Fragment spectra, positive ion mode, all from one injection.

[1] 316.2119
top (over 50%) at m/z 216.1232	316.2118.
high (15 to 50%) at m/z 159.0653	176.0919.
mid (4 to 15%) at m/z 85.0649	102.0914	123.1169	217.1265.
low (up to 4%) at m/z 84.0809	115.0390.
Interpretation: [M+H]+ of C16H29NO5; best candidate, uncertain: COC(=O)CCC(=O)OCCN1C(C)(C)CC(O)CC1(C)C. Retention time: 38 s.
Ranked candidates for C16H29NO5 [M+H]+: 66% COC(=O)CCC(=O)OCCN1C(C)(C)CC(O)CC1(C)C; 6% C=C(CC(=O)OC)OOCCN1C(C)(C)CC(O)CC1(C)C; 3% COC(=O)CCC(=O)OCCN1C(C)(C)CCC(O)C1(C)C; 25% not listed
Peaks: 85.0649 = C5H9O+; 102.0914 = C5H12NO+; 115.0390 = C5H7O3+; 123.1169 = C9H15+; 159.0653 = C7H11O4+; 176.0919 = C7H14NO4+; 216.1232 = C10H18NO4+; 316.2118 = C16H30NO5+ precursor

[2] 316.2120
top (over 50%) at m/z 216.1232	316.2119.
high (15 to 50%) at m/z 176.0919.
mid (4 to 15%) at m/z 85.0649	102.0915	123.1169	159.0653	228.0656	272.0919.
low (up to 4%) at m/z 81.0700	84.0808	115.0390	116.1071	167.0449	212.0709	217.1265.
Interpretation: [M+H]+ of C16H29NO5; best candidate, uncertain: COC(=O)CCC(=O)OCCN1C(C)(C)CC(O)CC1(C)C. Retention time: 28 s.
Ranked candidates for C16H29NO5 [M+H]+: 63% COC(=O)CCC(=O)OCCN1C(C)(C)CC(O)CC1(C)C; 6% C=C(CC(=O)OC)OOCCN1C(C)(C)CC(O)CC1(C)C; 3% COC(=O)CCC(=O)OCCN1C(C)(C)CCC(O)C1(C)C; 28% not listed
Peaks: 84.0808 = C5H10N+; 85.0649 = C5H9O+; 102.0915 = C5H12NO+; 115.0390 = C5H7O3+; 123.1169 = C9H15+; 159.0653 = C7H11O4+; 176.0919 = C7H14NO4+; 216.1232 = C10H18NO4+; 316.2119 = C16H30NO5+ precursor

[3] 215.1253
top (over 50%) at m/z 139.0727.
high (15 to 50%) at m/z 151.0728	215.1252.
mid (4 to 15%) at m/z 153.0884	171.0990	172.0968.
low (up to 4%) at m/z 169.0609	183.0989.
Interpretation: Tentatively 2-N,4-N-bis(methoxymethyl)-1,3,5-triazine-2,4,6-triamine, COCNc1nc(N)nc(NCOC)n1 or a related isomer (C7H14N6O2, [M+H]+). Retention time: 33 s.
Ranked candidates for C7H14N6O2 [M+H]+: 30% 2-N,2-N-bis(methoxymethyl)-1,3,5-triazine-2,4,6-triamine, COCN(COC)c1nc(N)nc(N)n1; 30% 2-N,4-N-bis(methoxymethyl)-1,3,5-triazine-2,4,6-triamine, COCNc1nc(N)nc(NCOC)n1; 40% not listed

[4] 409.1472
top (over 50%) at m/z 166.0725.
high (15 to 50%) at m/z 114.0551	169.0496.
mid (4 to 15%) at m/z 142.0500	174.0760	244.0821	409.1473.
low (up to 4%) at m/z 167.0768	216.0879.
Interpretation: Tentative formulas, best first: C16H21N6O7+, score 0.55. If right, neutral C16H20N6O7, [M+H]+. Under C16H21N6O7+: fragments: 174.0760 C7H12NO4+, 169.0496 C8H9O4+, 166.0725 C6H8N5O+, 142.0500 C6H8NO3+, 114.0551 C5H8NO2+. Retention time: 31 s.

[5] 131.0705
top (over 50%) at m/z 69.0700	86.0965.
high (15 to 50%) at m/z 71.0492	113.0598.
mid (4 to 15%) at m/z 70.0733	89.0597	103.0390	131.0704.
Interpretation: Losses from the precursor: H2O to 113.0598, C2H2O to 89.0597, C2H4O2 to 71.0492. Fragments with one fitting formula: 113.0598 C6H9O2+, 103.0390 C4H7O3+, 89.0597 C4H9O2+, 71.0492 C4H7O+, 69.0700 C5H9+. Retention time: 26 s.

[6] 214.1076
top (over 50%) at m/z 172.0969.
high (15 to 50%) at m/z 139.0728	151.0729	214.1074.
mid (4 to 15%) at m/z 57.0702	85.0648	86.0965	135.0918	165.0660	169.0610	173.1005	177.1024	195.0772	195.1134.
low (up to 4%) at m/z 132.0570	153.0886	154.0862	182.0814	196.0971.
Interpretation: C10H16NO4+; most likely C10H15NO4 as [M+H]+. No structure assigned. Retention time: 37 s.
Peaks: 57.0702 = C4H9+; 85.0648 = C5H9O+; 86.0965 = C5H12N+; 172.0969 = C8H14NO3+; 214.1074 = C10H16NO4+ precursor

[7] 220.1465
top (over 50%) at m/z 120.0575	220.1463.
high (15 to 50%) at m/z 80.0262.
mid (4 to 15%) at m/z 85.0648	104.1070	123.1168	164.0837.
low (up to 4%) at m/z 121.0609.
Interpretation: C11H23ClNO+; most likely C11H22ClNO as [M+H]+. No structure assigned. Retention time: 17 s.
Ranked candidates for C11H22ClNO [M+H]+: 18% CC1(C)CC(O)CC(C)(C)N1CCCl (in silico); 82% not listed
Peaks: 80.0262 = C2H7ClN+; 85.0648 = C5H9O+; 104.1070 = C5H14NO+; 120.0575 = C5H11ClN+; 123.1168 = C9H15+; 164.0837 = C7H15ClNO+; 220.1463 = C11H23ClNO+ precursor

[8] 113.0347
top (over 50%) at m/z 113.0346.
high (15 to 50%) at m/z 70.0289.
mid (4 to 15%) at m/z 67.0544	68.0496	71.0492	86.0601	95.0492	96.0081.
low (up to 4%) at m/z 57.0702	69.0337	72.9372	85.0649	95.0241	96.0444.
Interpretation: [M+H]+ of C4H4N2O2, probably Uracil, O=c1cc[nH]c(=O)[nH]1. Retention time: 26 s.

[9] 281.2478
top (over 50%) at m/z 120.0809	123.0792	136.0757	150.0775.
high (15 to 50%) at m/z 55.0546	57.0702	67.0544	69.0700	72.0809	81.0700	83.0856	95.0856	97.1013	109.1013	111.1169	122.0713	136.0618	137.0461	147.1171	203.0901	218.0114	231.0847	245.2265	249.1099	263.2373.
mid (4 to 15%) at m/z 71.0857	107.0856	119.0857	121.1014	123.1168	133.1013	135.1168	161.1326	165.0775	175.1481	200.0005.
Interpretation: Losses from the precursor: H2O to 263.2373, 2 H2O to 245.2265. Fragments with one fitting formula: 135.1168 C10H15+, 123.1168 C9H15+, 111.1169 C8H15+, 109.1013 C8H13+, 107.0856 C8H11+, 97.1013 C7H13+, 95.0856 C7H11+, 83.0856 C6H11+, 81.0700 C6H9+, 72.0809 C4H10N+, 71.0857 C5H11+, 69.0700 C5H9+, 67.0544 C5H7+, 57.0702 C4H9+, 55.0546 C4H7+. Retention time: 31 s.

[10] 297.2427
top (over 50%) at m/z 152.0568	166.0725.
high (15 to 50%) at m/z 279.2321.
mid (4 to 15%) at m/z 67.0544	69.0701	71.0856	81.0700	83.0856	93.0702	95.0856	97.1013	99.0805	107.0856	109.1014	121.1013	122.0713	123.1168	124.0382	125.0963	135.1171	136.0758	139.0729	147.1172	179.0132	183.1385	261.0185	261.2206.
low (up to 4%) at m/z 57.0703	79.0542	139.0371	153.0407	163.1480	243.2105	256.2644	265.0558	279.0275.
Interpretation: Composition C18H33O3+; not identified further. Much of the strong signal is not assigned to this ion. Retention time: 24 s.

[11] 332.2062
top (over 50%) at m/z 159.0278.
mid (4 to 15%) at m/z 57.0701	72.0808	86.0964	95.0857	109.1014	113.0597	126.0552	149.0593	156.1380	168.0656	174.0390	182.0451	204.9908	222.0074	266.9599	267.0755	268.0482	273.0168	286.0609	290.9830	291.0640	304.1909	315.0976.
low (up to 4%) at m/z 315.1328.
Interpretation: Best ion formula, uncertain: C16H30NO6+. A better scan would help confirm this. Retention time: 40 s.

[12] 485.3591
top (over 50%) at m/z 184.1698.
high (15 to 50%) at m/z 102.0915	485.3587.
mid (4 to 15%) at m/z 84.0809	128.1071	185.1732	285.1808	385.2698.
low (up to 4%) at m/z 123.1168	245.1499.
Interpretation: Best ion formula, uncertain: C26H49N2O6+. Retention time: 33 s.
Ranked candidates for C26H48N2O6 [M+H]+: 16% CC1(C)CC(O)CC(C)(C)N1CCOC(=O)CCC(=O)OCCN1C(C)(C)CC(O)CC1(C)C (in silico); 84% not listed
Peaks: 84.0809 = C5H10N+; 102.0915 = C5H12NO+; 128.1071 = C7H14NO+; 184.1698 = C11H22NO+; 285.1808 = C14H25N2O4+; 385.2698 = C20H37N2O5+; 485.3587 = C26H49N2O6+ precursor

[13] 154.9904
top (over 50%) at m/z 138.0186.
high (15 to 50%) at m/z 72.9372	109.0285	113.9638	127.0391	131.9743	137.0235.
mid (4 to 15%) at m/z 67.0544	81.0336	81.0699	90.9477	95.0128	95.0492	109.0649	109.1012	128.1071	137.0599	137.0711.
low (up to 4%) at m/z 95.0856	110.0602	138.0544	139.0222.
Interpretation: Probably not a sample metabolite as such: iron adduct ion, FeC4H7N2O+. Retention time: 30 s.

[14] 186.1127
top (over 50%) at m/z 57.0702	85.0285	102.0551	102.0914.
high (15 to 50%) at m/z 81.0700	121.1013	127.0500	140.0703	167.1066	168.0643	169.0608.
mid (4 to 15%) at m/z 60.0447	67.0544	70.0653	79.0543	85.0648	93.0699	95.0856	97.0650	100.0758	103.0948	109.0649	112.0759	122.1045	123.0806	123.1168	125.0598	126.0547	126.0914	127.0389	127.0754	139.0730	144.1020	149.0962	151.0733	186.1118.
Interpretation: C9H16NO3+; most likely C9H15NO3 as [M+H]+. No structure assigned. Retention time: 30 s.
Ranked candidates for C9H15NO3 [M+H]+: 7% CC(=O)CC(=O)NC(=O)CC(C)C (in silico); 6% 2-methyl-N-(3-oxobutanoyl)butanamide, CCC(C)C(=O)NC(=O)CC(C)=O; 4% N-(3-oxobutanoyl)pentanamide, CCCCC(=O)NC(=O)CC(C)=O; 83% not listed
Peaks: 57.0702 = C4H9+; 60.0447 = C2H6NO+; 67.0544 = C5H7+; 70.0653 = C4H8N+; 79.0543 = C6H7+; 81.0700 = C6H9+; 85.0285 = C4H5O2+; 85.0648 = C5H9O+; 93.0699 = C7H9+; 95.0856 = C7H11+; 97.0650 = C6H9O+; 100.0758 = C5H10NO+; 102.0551 = C4H8NO2+; 102.0914 = C5H12NO+; 109.0649 = C7H9O+; 112.0759 = C6H10NO+; 123.0806 = C8H11O+; 125.0598 = C7H9O2+; 126.0547 = C6H8NO2+; 126.0914 = C7H12NO+; 127.0389 = C6H7O3+; 127.0754 = C7H11O2+; 140.0703 = C7H10NO2+; 144.1020 = C7H14NO2+; 186.1118 = C9H16NO3+ precursor

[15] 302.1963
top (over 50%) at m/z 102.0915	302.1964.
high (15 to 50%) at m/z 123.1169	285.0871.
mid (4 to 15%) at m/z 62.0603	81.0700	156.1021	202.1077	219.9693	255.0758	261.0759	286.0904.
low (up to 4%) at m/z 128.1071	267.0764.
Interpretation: [M+H]+ of C15H27NO5; best candidate, uncertain: CC1(C)CC(OC(=O)CCC(=O)O)CC(C)(C)N1CCO. Retention time: 36 s.
Ranked candidates for C15H27NO5 [M+H]+: 60% CC1(C)CC(OC(=O)CCC(=O)O)CC(C)(C)N1CCO; 5% CC1(C)CC(O)CC(C)(C)N1CCOC(=O)CCC(=O)O; 4% CCON1C(C)(C)CC(OC(=O)CCC(=O)O)CC1(C)C; 3% CC(O)N1C(C)(C)CC(OC(=O)CCC(=O)O)CC1(C)C; 28% not listed
Peaks: 62.0603 = C2H8NO+; 81.0700 = C6H9+; 102.0915 = C5H12NO+; 123.1169 = C9H15+; 156.1021 = C8H14NO2+; 202.1077 = C9H16NO4+; 302.1964 = C15H28NO5+ precursor

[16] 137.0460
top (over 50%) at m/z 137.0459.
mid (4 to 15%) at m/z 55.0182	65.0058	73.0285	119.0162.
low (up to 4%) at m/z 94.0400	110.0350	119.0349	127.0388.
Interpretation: C5H5N4O+; most likely C5H4N4O as [M+H]+. No structure assigned. Retention time: 18 s.

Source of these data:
Source: Alternaria
Acquired on: Q Exactive
Sample: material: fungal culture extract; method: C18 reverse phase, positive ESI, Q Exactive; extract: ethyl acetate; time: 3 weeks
Study: Chemical and Genetic Fungal Diversity
